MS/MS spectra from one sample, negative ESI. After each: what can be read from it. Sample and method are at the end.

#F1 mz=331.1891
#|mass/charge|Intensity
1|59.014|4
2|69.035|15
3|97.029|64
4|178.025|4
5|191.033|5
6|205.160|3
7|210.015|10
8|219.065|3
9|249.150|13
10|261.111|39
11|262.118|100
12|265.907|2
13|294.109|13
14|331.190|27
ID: Small ions: 97.029 C5H5O2-, 69.035 C4H5O-. Energy setting: 27.5.

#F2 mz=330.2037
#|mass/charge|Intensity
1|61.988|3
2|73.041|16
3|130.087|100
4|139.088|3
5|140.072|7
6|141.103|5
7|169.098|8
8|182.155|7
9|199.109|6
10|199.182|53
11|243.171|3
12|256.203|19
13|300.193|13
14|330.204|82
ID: Tentatively Ser-Leu-Ile, CCC(C)C(NC(=O)C(CC(C)C)NC(=O)C(N)CO)C(=O)O or a related isomer (C15H29N3O5, [M-H]-). Likely class: Carboxylic acids and derivatives. Estimated probability 0.51. Energy setting: 27.5.
Chance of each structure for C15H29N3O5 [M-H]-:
  Ser-Leu-Leu, CC(C)CC(NC(=O)C(CC(C)C)NC(=O)C(N)CO)C(=O)O, p=6%
  Ser-Ile-Leu, CCC(C)C(NC(=O)C(N)CO)C(=O)NC(CC(C)C)C(=O)O, p=5%
  Ser-Ile-Ile, CCC(C)C(NC(=O)C(NC(=O)C(N)CO)C(C)CC)C(=O)O, p=4%
  Ser-Leu-Ile, CCC(C)C(NC(=O)C(CC(C)C)NC(=O)C(N)CO)C(=O)O, p=4%
  not listed, p=81%
Assigned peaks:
  m/z 330.204 C15H28N3O5- precursor
  m/z 300.193 C14H26N3O4- loss of CH2O
  m/z 256.203 C13H26N3O2- loss of C2H2O3
  m/z 199.182 C11H23N2O- loss of C4H5NO4
  m/z 199.109 C9H15N2O3- loss of C6H13NO2
  m/z 182.155 C11H20NO- loss of C4H8N2O4
  m/z 169.098 C8H13N2O2- loss of C7H15NO3
  m/z 141.103 C7H13N2O- loss of C8H15NO4
  m/z 140.072 C7H10NO2- loss of C8H18N2O3
  m/z 130.087 C6H12NO2-
  m/z 73.041 C2H5N2O-

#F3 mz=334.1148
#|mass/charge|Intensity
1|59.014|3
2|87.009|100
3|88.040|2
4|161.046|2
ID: Tentative formulas, best first: C13H20NO9- (score 0.71, explains 92%); C14H24NO4S2- (score 0.21, explains 100%). Small ions: 87.009 C3H3O3-. Energy setting: 27.5.

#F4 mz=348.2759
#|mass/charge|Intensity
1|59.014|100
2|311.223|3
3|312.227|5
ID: Tentative composition C18H38NO5-. Estimated probability 0.76. Energy setting: 27.5.
Chance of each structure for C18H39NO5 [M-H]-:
  6-(dodecylamino)hexane-1,2,3,4,5-pentol, CCCCCCCCCCCCNCC(O)C(O)C(O)C(O)CO, p=28%
  not listed, p=72%
Assigned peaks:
  m/z 59.014 C2H3O2-

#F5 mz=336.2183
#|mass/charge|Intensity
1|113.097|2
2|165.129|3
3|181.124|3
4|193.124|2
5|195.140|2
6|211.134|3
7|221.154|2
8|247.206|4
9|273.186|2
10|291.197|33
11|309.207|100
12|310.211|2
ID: Tentative formulas, best first: C19H30NO4- (score 0.90, explains 90%). If right, neutral C19H31NO4, [M-H]-. Under C19H30NO4-: fragments: 309.207 C18H29O4-, 291.197 C18H27O3-, 247.206 C17H27O-. Losses from the precursor: HCN to 309.207, CH3NO to 291.197. Energy setting: 27.5.

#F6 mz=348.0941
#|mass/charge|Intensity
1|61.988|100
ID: Tentative composition C13H18NO10-. Estimated probability 0.64. Energy setting: 27.5.

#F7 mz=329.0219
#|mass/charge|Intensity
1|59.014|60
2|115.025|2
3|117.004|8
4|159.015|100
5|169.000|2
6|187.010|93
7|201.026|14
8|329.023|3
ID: Tentative formulas, best first: C13H8F3N2O3S- (score 0.77, explains 100%). If right, neutral C13H9F3N2O3S, [M-H]-. Small ions: 59.014 C2H3O2-. Energy setting: 27.5.

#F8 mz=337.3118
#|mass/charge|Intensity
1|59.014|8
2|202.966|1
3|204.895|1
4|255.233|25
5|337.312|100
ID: C22H41O2-; most likely C22H42O2 as [M-H]-. No structure assigned. Estimated probability 0.84. Energy setting: 27.5.
Assigned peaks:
  m/z 337.312 C22H41O2- precursor
  m/z 255.233 C16H31O2- loss of C6H10
  m/z 59.014 C2H3O2-

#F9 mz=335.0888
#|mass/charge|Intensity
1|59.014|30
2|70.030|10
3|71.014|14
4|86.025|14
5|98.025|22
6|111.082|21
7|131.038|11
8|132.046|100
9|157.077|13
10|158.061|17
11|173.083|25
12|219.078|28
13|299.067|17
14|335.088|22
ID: Tentative formulas, best first: C15H15N2O7- (score 0.60, explains 87%). If right, neutral C15H16N2O7, [M-H]-. Under C15H15N2O7-: fragments: 299.067 C15H11N2O5-, 158.061 C10H8NO-, 157.077 C10H9N2-, 132.046 C8H6NO-, 111.082 C7H11O-, 98.025 C4H4NO2-, 86.025 C3H4NO2-, 71.014 C3H3O2-, 70.030 C3H4NO-, 59.014 C2H3O2-. Losses from the precursor: 2 H2O to 299.067. Energy setting: 27.5.

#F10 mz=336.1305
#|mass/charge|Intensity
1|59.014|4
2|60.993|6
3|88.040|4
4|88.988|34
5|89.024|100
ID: Tentative formulas, best first: C13H22NO9- (score 0.71, explains 96%); C14H26NO4S2- (score 0.25, explains 100%). Under C13H22NO9-: fragments: 89.024 C3H5O3-, 88.988 C2HO4-, 60.993 CHO3-, 59.014 C2H3O2-. Energy setting: 27.5.

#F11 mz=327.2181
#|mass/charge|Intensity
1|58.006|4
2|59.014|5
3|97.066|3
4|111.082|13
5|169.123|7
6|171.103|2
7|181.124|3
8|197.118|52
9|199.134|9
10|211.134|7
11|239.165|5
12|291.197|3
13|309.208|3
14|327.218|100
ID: C18H31O5-; most likely C18H32O5 as [M-H]-. No structure assigned. Likely class: Fatty Acyls. Estimated probability 1.00. Energy setting: 27.5.
Assigned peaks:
  m/z 327.218 C18H31O5- precursor
  m/z 309.208 C18H29O4- loss of H2O
  m/z 291.197 C18H27O3- loss of 2 H2O
  m/z 239.165 C14H23O3- loss of C4H8O2
  m/z 211.134 C12H19O3- loss of C6H12O2
  m/z 199.134 C11H19O3- loss of C7H12O2
  m/z 197.118 C11H17O3- loss of C7H14O2
  m/z 181.124 C11H17O2- loss of C7H14O3
  m/z 169.123 C10H17O2- loss of C8H14O3
  m/z 111.082 C7H11O-
  m/z 97.066 C6H9O-
  m/z 59.014 C2H3O2-

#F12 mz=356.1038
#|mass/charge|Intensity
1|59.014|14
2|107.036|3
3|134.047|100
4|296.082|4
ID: Likely 5'-methylthioadenosine, CSCC1OC(n2cnc3c(N)ncnc32)C(O)C1O (C11H15N5O3S, [M+CH3COO]-). Estimated probability 0.81. Energy setting: 27.5.
Chance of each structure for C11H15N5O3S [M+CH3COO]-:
  5'-methylthioadenosine, CSCC1OC(n2cnc3c(N)ncnc32)C(O)C1O, p=81%
  not listed, p=19%
Assigned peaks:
  m/z 134.047 C5H4N5- deprotonated adenine
  m/z 59.014 C2H3O2-

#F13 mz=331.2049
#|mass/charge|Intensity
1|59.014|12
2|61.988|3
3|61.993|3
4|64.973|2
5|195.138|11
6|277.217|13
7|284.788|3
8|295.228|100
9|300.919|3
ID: Tentatively the lipid FA 18:2;O (C18H32O3, [M+Cl]-). Estimated probability 0.57. Energy setting: 27.5.
Assigned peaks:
  m/z 295.228 C18H31O3- loss of HCl
  m/z 277.217 C18H29O2- loss of H3ClO
  m/z 195.138 C12H19O2- loss of C6H13ClO
  m/z 59.014 C2H3O2-

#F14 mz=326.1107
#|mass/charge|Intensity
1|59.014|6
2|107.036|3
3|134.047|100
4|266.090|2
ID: Likely Adenosine, Nc1ncnc2c1ncn2C1OC(CO)C(O)C1O (C10H13N5O4, [M+CH3COO]-). Likely class: Purine nucleosides. Estimated probability 0.72. Energy setting: 27.5.
Chance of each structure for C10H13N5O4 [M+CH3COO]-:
  Adenosine, Nc1ncnc2c1ncn2C1OC(CO)C(O)C1O, p=72%
  not listed, p=28%
Assigned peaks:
  m/z 134.047 C5H4N5- deprotonated adenine
  m/z 59.014 C2H3O2-

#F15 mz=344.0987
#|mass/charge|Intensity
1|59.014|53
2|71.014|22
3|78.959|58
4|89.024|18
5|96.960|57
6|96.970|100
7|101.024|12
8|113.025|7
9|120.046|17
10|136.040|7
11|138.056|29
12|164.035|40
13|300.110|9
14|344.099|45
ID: Tentative composition C14H18NO9-. Energy setting: 27.5.

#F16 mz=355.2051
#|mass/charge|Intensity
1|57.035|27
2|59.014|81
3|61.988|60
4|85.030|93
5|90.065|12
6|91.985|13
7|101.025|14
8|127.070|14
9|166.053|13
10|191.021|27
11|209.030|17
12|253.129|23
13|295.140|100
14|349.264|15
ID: Small ions: 85.030 C4H5O2-, 59.014 C2H3O2-, 57.035 C3H5O-. Energy setting: 27.5.

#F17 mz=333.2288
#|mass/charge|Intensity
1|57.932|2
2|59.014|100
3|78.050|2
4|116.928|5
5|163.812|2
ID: Tentative composition C17H33O6-. Estimated probability 0.71. Energy setting: 27.5.
Assigned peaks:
  m/z 59.014 C2H3O2-

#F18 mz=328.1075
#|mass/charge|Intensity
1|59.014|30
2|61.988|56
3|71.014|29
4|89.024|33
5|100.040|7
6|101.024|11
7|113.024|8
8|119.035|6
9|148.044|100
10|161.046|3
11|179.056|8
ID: Tentative formulas, best first: C11H22NO8S- (score 0.13, explains 98%); C11H24NO6P2- (score 0.09, explains 98%). Losses from the precursor: C6H12O6 to 148.044. Small ions: 119.035 C4H7O4-, 113.024 C5H5O3-, 101.024 C4H5O3-, 100.040 C4H6NO2-, 89.024 C3H5O3-, 71.014 C3H3O2-, 59.014 C2H3O2-. Energy setting: 27.5.

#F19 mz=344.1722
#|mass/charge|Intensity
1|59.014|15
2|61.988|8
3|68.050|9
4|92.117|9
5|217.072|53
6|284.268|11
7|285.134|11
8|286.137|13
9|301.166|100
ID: Tentative formulas, best first: C16H26NO7- (score 0.44, explains 75%). Losses from the precursor: HNCO to 301.166. Small ions: 68.050 C4H6N-, 59.014 C2H3O2-. Energy setting: 27.5.

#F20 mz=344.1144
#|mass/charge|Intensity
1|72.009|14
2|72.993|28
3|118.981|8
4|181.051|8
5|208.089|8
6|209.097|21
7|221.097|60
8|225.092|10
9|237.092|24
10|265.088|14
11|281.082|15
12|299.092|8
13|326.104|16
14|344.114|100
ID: Tentative composition C18H18NO6-. Estimated probability 0.79. Energy setting: 27.5.
Assigned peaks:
  m/z 344.114 C18H18NO6- precursor
  m/z 326.104 C18H16NO5- loss of H2O
  m/z 299.092 C17H15O5- loss of CH3NO
  m/z 281.082 C17H13O4- loss of CH5NO2
  m/z 265.088 C17H13O3- loss of CH5NO3
  m/z 237.092 C16H13O2- loss of C2H5NO4
  m/z 225.092 C15H13O2- loss of C3H5NO4
  m/z 221.097 C16H13O- loss of C2H5NO5
  m/z 209.097 C15H13O- loss of C3H5NO5
  m/z 208.089 C15H12O-•
  m/z 181.051 C9H9O4- loss of C9H9NO2
  m/z 72.993 C2HO3-
  m/z 72.009 C2H2NO2-

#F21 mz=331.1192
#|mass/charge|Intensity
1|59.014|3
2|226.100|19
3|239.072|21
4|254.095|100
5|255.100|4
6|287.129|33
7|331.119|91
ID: Tentative formulas, best first: C18H19O6- (score 0.89, explains 90%). If right, neutral C18H20O6, [M-H]-. Under C18H19O6-: assigned ions: 287.129 C17H19O4-, 239.072 C15H11O3-. Losses from the precursor: CO2 to 287.129. Energy setting: 27.5.

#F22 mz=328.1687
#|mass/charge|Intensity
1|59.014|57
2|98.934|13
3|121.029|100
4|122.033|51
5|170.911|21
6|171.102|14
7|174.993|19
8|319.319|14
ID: Tentatively N-octylhomovanillamide, CCCCCCCCNC(=O)Cc1ccc(O)c(OC)c1 (C17H27NO3, [M+Cl]-). Estimated probability 0.60. Energy setting: 27.5.
Chance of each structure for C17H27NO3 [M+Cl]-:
  N-octylhomovanillamide, CCCCCCCCNC(=O)Cc1ccc(O)c(OC)c1, p=60%
  not listed, p=40%
Assigned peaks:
  m/z 171.102 C9H15O3- loss of C8H12ClN
  m/z 121.029 C7H5O2-
  m/z 59.014 C2H3O2-

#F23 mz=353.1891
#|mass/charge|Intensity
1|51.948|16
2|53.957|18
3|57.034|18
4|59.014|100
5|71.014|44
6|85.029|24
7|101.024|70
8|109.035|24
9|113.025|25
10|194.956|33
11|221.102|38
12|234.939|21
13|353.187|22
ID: Tentative composition C20H30ClO3-. Estimated probability 0.61. Energy setting: 27.5.
Assigned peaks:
  m/z 353.187 C20H30ClO3- precursor
  m/z 113.025 C5H5O3-
  m/z 101.024 C4H5O3-
  m/z 85.029 C4H5O2-
  m/z 71.014 C3H3O2-
  m/z 59.014 C2H3O2-
  m/z 57.034 C3H5O-

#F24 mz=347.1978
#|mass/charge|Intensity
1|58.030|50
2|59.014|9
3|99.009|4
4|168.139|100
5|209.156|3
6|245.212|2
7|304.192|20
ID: Tentative formulas, best first: C19H27N2O4- (score 0.81, explains 89%). If right, neutral C19H28N2O4, [M-H]-. Under C19H27N2O4-: peaks explained: 304.192 C18H26NO3-, 168.139 C10H18NO-, 59.014 C2H3O2-, 58.030 C2H4NO-. Losses from the precursor: HNCO to 304.192. Energy setting: 27.5.

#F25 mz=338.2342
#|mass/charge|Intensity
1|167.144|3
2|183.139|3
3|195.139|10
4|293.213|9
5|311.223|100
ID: Tentative formulas, best first: C19H32NO4- (score 0.70, explains 88%). If right, neutral C19H33NO4, [M-H]-. Under C19H32NO4-: fragments: 311.223 C18H31O4-, 195.139 C12H19O2-. Losses from the precursor: HCN to 311.223. Energy setting: 27.5.

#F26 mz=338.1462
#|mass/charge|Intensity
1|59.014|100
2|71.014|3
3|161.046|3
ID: Tentative formulas, best first: C13H24NO9- (score 0.69, explains 100%); C14H28NO4S2- (score 0.17, explains 100%). Small ions: 59.014 C2H3O2-. Energy setting: 27.5.

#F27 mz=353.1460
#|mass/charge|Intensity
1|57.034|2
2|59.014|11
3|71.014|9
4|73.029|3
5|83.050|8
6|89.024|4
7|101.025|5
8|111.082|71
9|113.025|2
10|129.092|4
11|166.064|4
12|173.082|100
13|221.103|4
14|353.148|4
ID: Tentative formulas, best first: C14H25O10- (score 0.65, explains 98%); C15H21N4O6- (score 0.11, explains 98%). If right, neutral C12H22O8, [M+CH3COO]-. Under C14H25O10-: main product ions: 221.103 C9H17O6-, 173.082 C8H13O4-, 111.082 C7H11O-, 101.025 C4H5O3-, 89.024 C3H5O3-, 83.050 C5H7O-, 71.014 C3H3O2-, 59.014 C2H3O2-. Losses from the precursor: C6H12O6 to 173.082. Energy setting: 27.5.

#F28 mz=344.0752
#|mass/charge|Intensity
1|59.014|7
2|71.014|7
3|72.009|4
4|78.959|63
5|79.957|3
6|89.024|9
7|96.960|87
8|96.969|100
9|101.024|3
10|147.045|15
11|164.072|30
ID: Small ions: 89.024 C3H5O3-, 71.014 C3H3O2-, 59.014 C2H3O2-. Energy setting: 27.5.

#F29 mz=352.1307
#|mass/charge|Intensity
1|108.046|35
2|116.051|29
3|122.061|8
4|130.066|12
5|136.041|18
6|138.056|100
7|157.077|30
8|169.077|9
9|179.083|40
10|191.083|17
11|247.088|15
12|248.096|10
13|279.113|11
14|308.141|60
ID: Tentatively Cc1ncc(CO)c(C2NC(C(=O)O)Cc3c2[nH]c2ccccc32)c1O or a related isomer (C19H19N3O4, [M-H]-). Estimated probability 0.52. Energy setting: 27.5.
Chance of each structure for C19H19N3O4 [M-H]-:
  Cc1ncc(CO)c(C2NC(C(=O)O)Cc3c2[nH]c2ccccc32)c1O, p=41%
  not listed, p=59%
Assigned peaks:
  m/z 308.141 C18H18N3O2- loss of CO2
  m/z 279.113 C17H15N2O2- loss of C2H3NO2
  m/z 248.096 C16H12N2O-•
  m/z 247.088 C16H11N2O- loss of C3H7NO3
  m/z 191.083 C10H11N2O2- loss of C9H7NO2
  m/z 179.083 C9H11N2O2- loss of C10H7NO2
  m/z 169.077 C11H9N2- loss of C8H9NO4
  m/z 157.077 C10H9N2- loss of C9H9NO4
  m/z 138.056 C7H8NO2-
  m/z 136.041 C7H6NO2-
  m/z 130.066 C9H8N-
  m/z 122.061 C7H8NO-
  m/z 116.051 C8H6N-
  m/z 108.046 C6H6NO-

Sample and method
Study organism: Manihot esculenta
MS platform: Q Exactive
Dataset: Reference metabolome of Manihot esculenta, several tissues, redundant spectra removed
